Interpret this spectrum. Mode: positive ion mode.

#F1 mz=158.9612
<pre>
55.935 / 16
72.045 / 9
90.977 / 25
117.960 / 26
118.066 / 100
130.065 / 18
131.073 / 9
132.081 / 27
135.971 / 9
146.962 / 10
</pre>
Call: Formula: undetermined. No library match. Retention time: 10.5 min.

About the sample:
Organism or sample type: Equus caballus
Study design: Plasma from Arabian horses with equine metabolic syndrome (obesity, hyperinsulinemia) and matched controls was profiled by untargeted LC-MS to find metabolic markers. Groups are control, EMS and EMS treated.
Health: equine metabolic syndrome (EMS treated group)
Method: dd-MS2 acquisition
Material: blood plasma
Project: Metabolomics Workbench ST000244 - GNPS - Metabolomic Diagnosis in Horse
Tags: Metabolomics Workbench, ST000244, comparison
